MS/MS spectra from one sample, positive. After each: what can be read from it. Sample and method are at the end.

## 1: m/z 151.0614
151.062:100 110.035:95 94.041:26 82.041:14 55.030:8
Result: Ion formula probably C6H7N4O+. The call may need more than this one scan. (p = 0.77).
Assigned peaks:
m/z 55.030 C2H3N2+ (loss of C4H4N2O)
m/z 82.041 C3H4N3+ (loss of C3H3NO)
m/z 110.035 C4H4N3O+ (loss of C2H3N)
m/z 151.062 C6H7N4O+ precursor

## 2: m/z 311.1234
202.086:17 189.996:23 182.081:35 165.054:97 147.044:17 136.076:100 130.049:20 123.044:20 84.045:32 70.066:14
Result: [M+H]+ of C14H18N2O6, probably Glutamyltyrosine, NC(CCC(=O)NC(Cc1ccc(O)cc1)C(=O)O)C(=O)O. (p = 0.86).
Ranked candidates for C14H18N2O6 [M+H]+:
Glutamyltyrosine, NC(CCC(=O)NC(Cc1ccc(O)cc1)C(=O)O)C(=O)O (0.86)
none of these (0.14)
Assigned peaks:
m/z 123.044 C7H7O2+
m/z 130.049 C5H8NO3+ from *C(=O)CCC(N)C(=O)O
m/z 136.076 C8H10NO+ tyrosine immonium
m/z 147.044 C9H7O2+
m/z 165.054 C9H9O3+ from *C(Cc1ccc(O)cc1)C(=O)O
m/z 182.081 C9H12NO3+ from *NC(Cc1ccc(O)cc1)C(=O)O
m/z 202.086 C12H12NO2+

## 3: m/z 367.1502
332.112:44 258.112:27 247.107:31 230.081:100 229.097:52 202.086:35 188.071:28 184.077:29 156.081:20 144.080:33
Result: Likely 1-beta-D-Glucopyranosyl-L-tryptophan, NC(Cc1cn(C2OC(CO)C(O)C(O)C2O)c2ccccc12)C(=O)O or a close isomer (C17H22N2O7, [M+H]+). (p = 0.73).
Ranked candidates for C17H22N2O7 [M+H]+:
Tryptophan 2-C-mannoside, NC(Cc1c(C2OC(CO)C(O)C(O)C2O)[nH]c2ccccc12)C(=O)O (0.30)
O=C(O)C1Cc2c([nH]c3ccccc23)C(C(O)C(O)C(O)C(O)CO)N1 (0.12)
1-beta-D-Glucopyranosyl-L-tryptophan, NC(Cc1cn(C2OC(CO)C(O)C(O)C2O)c2ccccc12)C(=O)O (0.10)
none of these (0.48)
Assigned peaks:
m/z 144.080 C10H10N+
m/z 202.086 C12H12NO2+
m/z 229.097 C13H13N2O2+
m/z 230.081 C13H12NO3+
m/z 247.107 C13H15N2O3+
m/z 258.112 C15H16NO3+
m/z 332.112 C17H18NO6+ (loss of H2O + NH3)

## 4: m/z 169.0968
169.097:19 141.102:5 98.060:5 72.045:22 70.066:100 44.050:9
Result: [M+H]+ of C8H12N2O2; best candidate, uncertain: Cyclo(-Ala-Pro), CC1N=C(O)C2CCCN2C1=O. (p = 0.67).
Ranked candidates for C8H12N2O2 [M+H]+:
Cyclo(-Ala-Pro), CC1N=C(O)C2CCCN2C1=O (0.67)
none of these (0.33)
Assigned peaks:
m/z 44.050 C2H6N+
m/z 70.066 C4H8N+ (loss of C4H5NO2)
m/z 72.045 C3H6NO+ (loss of C5H7NO)
m/z 98.060 C5H8NO+ (loss of C3H5NO)
m/z 141.102 C7H13N2O+ (loss of CO)
m/z 169.097 C8H13N2O2+ precursor

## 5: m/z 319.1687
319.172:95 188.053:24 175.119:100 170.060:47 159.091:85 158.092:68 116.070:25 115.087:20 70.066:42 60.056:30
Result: Low-mass fragments fit 159.091 C10H11N2+, 116.070 C5H10NO2+, 115.087 C5H11N2O+. Often a marker: 159.091 (tryptophan immonium); isomers are possible. Formula: undetermined. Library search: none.

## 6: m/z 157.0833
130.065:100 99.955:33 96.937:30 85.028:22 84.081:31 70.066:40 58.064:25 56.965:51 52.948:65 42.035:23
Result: Low-mass fragments fit 85.028 C4H5O2+, 84.081 C5H10N+. Often a marker: 84.081 (lysine or pipecolate immonium); isomers are possible. Formula: undetermined. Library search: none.

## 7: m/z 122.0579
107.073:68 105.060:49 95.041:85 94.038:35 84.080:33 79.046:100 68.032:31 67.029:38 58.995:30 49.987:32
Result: Low-mass fragments fit 67.029 C3H3N2+. Formula: undetermined. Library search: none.

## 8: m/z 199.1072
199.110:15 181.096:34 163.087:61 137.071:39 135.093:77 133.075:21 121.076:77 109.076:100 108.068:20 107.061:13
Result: C9H15N2O3+; most likely C9H14N2O3 as [M+H]+. No structure assigned. (p = 0.87).
Ranked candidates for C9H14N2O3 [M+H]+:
2-Methyl-3-(2',3',4'-trihydroxybutyl)pyrazine, Cc1nccnc1CC(O)C(O)CO (0.39)
4-(6-methylpyrazin-2-yl)butane-1,2,3-triol, Cc1cncc(CC(O)C(O)CO)n1 (0.14)
none of these (0.47)
Assigned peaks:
m/z 107.061 C6H7N2+ (loss of C3H8O3)
m/z 108.068 C6H8N2+•
m/z 109.076 C6H9N2+ (loss of C3H6O3)
m/z 121.076 C7H9N2+ (loss of C2H6O3)
m/z 133.075 C8H9N2+ (loss of CH6O3)
m/z 137.071 C7H9N2O+ (loss of C2H6O2)
m/z 181.096 C9H13N2O2+ (loss of H2O)
m/z 199.110 C9H15N2O3+ precursor

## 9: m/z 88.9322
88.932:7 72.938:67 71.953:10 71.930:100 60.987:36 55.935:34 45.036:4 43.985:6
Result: Likely inorganic or metal-containing ion. (p = 0.80).

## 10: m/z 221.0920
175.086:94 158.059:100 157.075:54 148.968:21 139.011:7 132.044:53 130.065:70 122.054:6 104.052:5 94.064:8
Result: [M+H]+ of C11H12N2O3; best candidate, uncertain: Oxindolylalanine, NC(CC1C(=O)Nc2ccccc21)C(=O)O. (p = 0.61).
Ranked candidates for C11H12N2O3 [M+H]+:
Oxindolylalanine, NC(CC1C(=O)Nc2ccccc21)C(=O)O (0.61)
O=C(O)C1CC2c3ccccc3NOC2N1 (0.04)
2-(3-amino-2-oxo-3,4-dihydro-1H-quinolin-4-yl)acetic acid, NC1C(=O)Nc2ccccc2C1CC(=O)O (0.04)
O=C(O)C1CC2(O)c3ccccc3NC2N1 (0.03)
none of these (0.28)
Assigned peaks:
m/z 94.064 C6H8N+
m/z 130.065 C9H8N+ (loss of C2H5NO3)
m/z 132.044 C8H6NO+ (loss of C3H7NO2)
m/z 157.075 C10H9N2+ (loss of CH2O2 + H2O)
m/z 158.059 C10H8NO+ (loss of CH5NO2)
m/z 175.086 C10H11N2O+ (loss of CH2O2)

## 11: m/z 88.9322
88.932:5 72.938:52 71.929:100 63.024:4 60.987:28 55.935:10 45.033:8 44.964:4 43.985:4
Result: Likely inorganic or metal-containing ion. (p = 0.80).

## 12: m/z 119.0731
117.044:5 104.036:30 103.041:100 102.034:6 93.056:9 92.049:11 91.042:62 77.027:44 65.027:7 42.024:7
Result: Losses from the precursor: C2H4 to 91.042, C3H6 to 77.027. Low-mass fragments fit 92.049 C6H6N+. Formula: undetermined. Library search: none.

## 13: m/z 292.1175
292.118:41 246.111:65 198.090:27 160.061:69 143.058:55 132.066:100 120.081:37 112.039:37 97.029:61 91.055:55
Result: Losses from the precursor: CH2O2 to 246.111. Low-mass fragments fit 132.066 C5H10NO3+, 120.081 C8H10N+, 112.039 C5H6NO2+, 97.029 C5H5O2+, 91.055 C7H7+. Often a marker: 120.081 (phenylalanine immonium), 91.055 (benzyl or tropylium); isomers are possible. Formula: undetermined. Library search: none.

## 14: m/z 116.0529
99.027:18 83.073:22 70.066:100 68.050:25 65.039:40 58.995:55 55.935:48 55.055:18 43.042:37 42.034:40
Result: C5H10NS+; most likely C5H9NS as [M+H]+. No structure assigned. (p = 0.79).
Assigned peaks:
m/z 42.034 C2H4N+ (loss of C3H6S)
m/z 55.055 C4H7+ (loss of CH3NS)
m/z 58.995 C2H3S+ (loss of C3H7N)
m/z 65.039 C5H5+ (loss of H5NS)
m/z 68.050 C4H6N+ (loss of CH4S)
m/z 70.066 C4H8N+ (loss of CH2S)
m/z 99.027 C5H7S+ (loss of NH3)

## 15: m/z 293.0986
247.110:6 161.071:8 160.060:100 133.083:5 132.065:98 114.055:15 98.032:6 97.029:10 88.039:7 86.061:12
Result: [M+H]+ of C10H16N2O8, probably EDTA, O=C(O)CN(CCN(CC(=O)O)CC(=O)O)CC(=O)O. Likely class: Carboxylic acids and derivatives. (p = 0.90).
Ranked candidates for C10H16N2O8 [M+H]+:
EDTA, O=C(O)CN(CCN(CC(=O)O)CC(=O)O)CC(=O)O (0.90)
none of these (0.10)
Assigned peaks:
m/z 88.039 C3H6NO2+
m/z 97.029 C5H5O2+
m/z 114.055 C5H8NO2+
m/z 132.065 C5H10NO3+
m/z 160.060 C6H10NO4+ from *CCN(CC(=O)O)CC(=O)O
m/z 161.071 C9H9N2O+

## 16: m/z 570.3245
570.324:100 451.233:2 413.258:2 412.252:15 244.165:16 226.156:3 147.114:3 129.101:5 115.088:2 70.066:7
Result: Ion formula probably C25H44N7O8+. (p = 0.53).
Ranked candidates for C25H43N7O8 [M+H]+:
CC(O)C(NC(=O)C(CCC(N)=O)NC(=O)C1CCCN1)C(=O)N1CCCC1C(=O)NC(CCCCN)C(=O)O (in silico) (0.06)
CC(O)C(NC(=O)C(CCC(N)=O)NC(=O)C1CCCN1C(=O)C(CCCCN)NC(=O)C1CCCN1)C(=O)O (0.05)
none of these (0.89)
Assigned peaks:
m/z 129.101 C6H13N2O+
m/z 244.165 C11H22N3O3+
m/z 570.324 C25H44N7O8+ precursor

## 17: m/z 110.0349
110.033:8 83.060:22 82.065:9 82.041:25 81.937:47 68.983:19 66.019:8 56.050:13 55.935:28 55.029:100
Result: C4H4N3O+; most likely C4H3N3O as [M+H]+. No structure assigned. Some main peaks are unassigned, so the spectrum may be mixed.

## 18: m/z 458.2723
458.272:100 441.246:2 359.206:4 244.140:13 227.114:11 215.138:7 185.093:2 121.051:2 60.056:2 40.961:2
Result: C19H36N7O6+; most likely C19H35N7O6 as [M+H]+. No structure assigned. (p = 0.90).
Ranked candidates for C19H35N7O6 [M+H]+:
CC(C)C(NC(=O)C1CCCN1C(=O)C(CCCNC(=N)N)NC(=O)C(N)CO)C(=O)O (in silico) (0.20)
none of these (0.80)
Assigned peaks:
m/z 121.051 C5H5N4+
m/z 215.138 C10H19N2O3+
m/z 227.114 C11H17NO4+•
m/z 244.140 C9H18N5O3+
m/z 359.206 C17H25N7O2+•
m/z 441.246 C19H33N6O6+ (loss of NH3)
m/z 458.272 C19H36N7O6+ precursor

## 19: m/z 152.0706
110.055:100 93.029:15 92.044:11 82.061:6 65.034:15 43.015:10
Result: Ion formula probably C8H10NO2+. The call may need more than this one scan. Some main peaks are unassigned, so the spectrum may be mixed.

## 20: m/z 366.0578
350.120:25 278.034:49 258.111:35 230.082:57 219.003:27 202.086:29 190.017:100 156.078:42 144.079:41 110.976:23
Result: Formula: undetermined. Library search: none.

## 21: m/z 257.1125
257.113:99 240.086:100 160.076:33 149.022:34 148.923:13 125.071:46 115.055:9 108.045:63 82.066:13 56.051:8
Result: [M+H]+ of C11H16N2O5; best candidate, uncertain: 1-(beta-Ribofuranosyl)-1,4-dihydronicotinamide, NC(=O)C1=CN(C2OC(CO)C(O)C2O)C=CC1. (p = 0.54).
Ranked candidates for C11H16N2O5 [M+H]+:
1-(beta-Ribofuranosyl)-1,4-dihydronicotinamide, NC(=O)C1=CN(C2OC(CO)C(O)C2O)C=CC1 (0.54)
NC(=O)C1=CN(C2(O)COC(CO)C2O)C=CC1 (0.03)
none of these (0.43)
Assigned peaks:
m/z 108.045 C6H6NO+
m/z 115.055 C9H7+
m/z 125.071 C6H9N2O+
m/z 160.076 C10H10NO+ (loss of CH7NO4)
m/z 240.086 C11H14NO5+ (loss of NH3)
m/z 257.113 C11H17N2O5+ precursor

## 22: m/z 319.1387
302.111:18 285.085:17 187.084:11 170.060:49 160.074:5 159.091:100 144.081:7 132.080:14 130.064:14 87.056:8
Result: Likely Trp-Asn, NC(=O)CC(NC(=O)C(N)Cc1c[nH]c2ccccc12)C(=O)O or a close isomer (C15H18N4O4, [M+H]+). Likely class: Carboxylic acids and derivatives. (p = 0.78).
Ranked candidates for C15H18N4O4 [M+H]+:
Trp-Asn, NC(=O)CC(NC(=O)C(N)Cc1c[nH]c2ccccc12)C(=O)O (0.78)
none of these (0.22)
Assigned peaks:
m/z 87.056 C3H7N2O+
m/z 130.064 C9H8N+
m/z 132.080 C9H10N+
m/z 159.091 C10H11N2+
m/z 170.060 C11H8NO+

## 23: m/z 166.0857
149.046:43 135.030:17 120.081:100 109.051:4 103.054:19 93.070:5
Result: C9H12NO2+; most likely C9H11NO2 as [M+H]+. No structure assigned. (p = 0.89).
Ranked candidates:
Cinnamic acid, O=C(O)C=Cc1ccccc1 as [M+NH4]+ (0.13)
Phenylalanine, NC(Cc1ccccc1)C(=O)O as [M+H]+ (0.12)
none of these (0.75)
Assigned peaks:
m/z 93.070 C7H9+ (loss of C2H3NO2)
m/z 103.054 C8H7+ (loss of CH5NO2)
m/z 120.081 C8H10N+ (loss of CH2O2)

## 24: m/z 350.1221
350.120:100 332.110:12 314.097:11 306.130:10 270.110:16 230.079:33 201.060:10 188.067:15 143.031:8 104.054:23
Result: C15H21NNaO7+; most likely C15H21NO7 as [M+Na]+. No structure assigned. (p = 0.73).
Assigned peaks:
m/z 143.031 C4H8NaO4+
m/z 188.067 C9H11NNaO2+
m/z 230.079 C11H13NNaO3+
m/z 270.110 C14H17NNaO3+ (loss of CH4O4)
m/z 306.130 C14H21NNaO5+ (loss of CO2)
m/z 332.110 C15H19NNaO6+ (loss of H2O)
m/z 350.120 C15H21NNaO7+ precursor

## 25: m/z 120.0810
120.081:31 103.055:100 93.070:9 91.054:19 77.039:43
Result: Losses from the precursor: NH3 to 103.055. Low-mass fragments fit 93.070 C7H9+, 91.054 C7H7+. Often a marker: 91.054 (benzyl or tropylium); isomers are possible. Formula: undetermined. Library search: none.

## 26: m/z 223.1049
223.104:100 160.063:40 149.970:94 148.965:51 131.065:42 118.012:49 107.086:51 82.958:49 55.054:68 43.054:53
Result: Low-mass fragments fit 55.054 C4H7+, 43.054 C3H7+. Formula: undetermined. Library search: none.

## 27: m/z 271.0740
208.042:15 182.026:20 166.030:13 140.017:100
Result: [M+H]+ of C11H14N2O4S, probably 3-(Cystein-S-yl)paracetamol, CC(=O)Nc1ccc(O)c(SCC(N)C(=O)O)c1. (p = 0.72).
Ranked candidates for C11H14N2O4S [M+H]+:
3-(Cystein-S-yl)paracetamol, CC(=O)Nc1ccc(O)c(SCC(N)C(=O)O)c1 (0.72)
CC(=O)Nc1ccc(O)cc1SCC(N)C(=O)O (0.04)
none of these (0.24)
Assigned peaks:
m/z 140.017 C6H6NOS+
m/z 182.026 C8H8NO2S+ from *Sc1cc(NC(C)=O)ccc1O
m/z 208.042 C10H10NO2S+ (loss of CH5NO2)

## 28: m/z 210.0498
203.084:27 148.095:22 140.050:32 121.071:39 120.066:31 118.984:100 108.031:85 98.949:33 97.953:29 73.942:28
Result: Formula: undetermined. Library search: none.

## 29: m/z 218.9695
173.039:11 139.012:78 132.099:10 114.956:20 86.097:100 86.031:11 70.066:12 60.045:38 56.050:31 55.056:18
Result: Losses from the precursor: SO3 to 139.012. Formula: undetermined. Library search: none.

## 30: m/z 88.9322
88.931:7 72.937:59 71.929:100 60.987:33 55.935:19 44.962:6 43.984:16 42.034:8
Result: Likely inorganic or metal-containing ion. (p = 0.80).

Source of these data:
Species: Homo sapiens
Mass spectrometer: 6545 Q-TOF LC/MS
Project: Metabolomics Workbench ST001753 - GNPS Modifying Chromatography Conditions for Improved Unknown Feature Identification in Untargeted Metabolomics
